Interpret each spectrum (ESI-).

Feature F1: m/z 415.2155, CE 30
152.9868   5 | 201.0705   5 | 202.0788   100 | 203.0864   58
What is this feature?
Formula candidates: C21H35O6S- (83% of fragment height). Retention time: 9.8 min.

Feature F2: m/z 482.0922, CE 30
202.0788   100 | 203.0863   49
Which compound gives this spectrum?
Formula candidates: C20H20NO13- (77% of fragment height); C24H20NO8S- (77% of fragment height). The spectrum may be mixed. Retention time: 9.8 min.

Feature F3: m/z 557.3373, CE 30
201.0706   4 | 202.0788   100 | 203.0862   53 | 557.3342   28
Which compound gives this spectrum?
Formula candidates: C35H45N2O4- (88% of fragment height). Retention time: 9.8 min.

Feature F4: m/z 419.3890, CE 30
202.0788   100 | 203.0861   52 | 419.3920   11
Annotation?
Best ion formula, uncertain: C28H51O2-. The spectrum may be mixed. Retention time: 9.9 min.

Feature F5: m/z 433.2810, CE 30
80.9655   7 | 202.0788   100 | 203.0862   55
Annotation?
Formula candidates: C23H37N4O4- (60% of fragment height); C23H45O3S2- (72% of fragment height). The spectrum may be mixed. Retention time: 9.9 min.

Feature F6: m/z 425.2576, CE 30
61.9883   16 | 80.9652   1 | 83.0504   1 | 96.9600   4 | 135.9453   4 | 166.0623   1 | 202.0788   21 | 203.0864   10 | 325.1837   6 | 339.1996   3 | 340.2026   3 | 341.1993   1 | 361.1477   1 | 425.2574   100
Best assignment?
Formula candidates: C22H38N2O4P- (67% of fragment height). Retention time: 9.9 min.

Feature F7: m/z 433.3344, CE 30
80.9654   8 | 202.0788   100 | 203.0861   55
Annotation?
Formula candidates: C24H49O4S- (88% of fragment height). The spectrum may be mixed. Retention time: 9.9 min.

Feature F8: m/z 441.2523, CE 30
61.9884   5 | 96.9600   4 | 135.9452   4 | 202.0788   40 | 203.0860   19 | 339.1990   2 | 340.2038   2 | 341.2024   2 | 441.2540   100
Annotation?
Formula candidates: C22H38N2O5P- (75% of fragment height). Retention time: 9.9 min.

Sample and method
Instrument: Thermo Orbitrap Exploris 120
Sample: run type: pooled QC; material: Tumor cells; chromatography: HILIC; ACQUITY UPLC BEH Amide (150 x 2.1 mm, 1.7 μm)
Data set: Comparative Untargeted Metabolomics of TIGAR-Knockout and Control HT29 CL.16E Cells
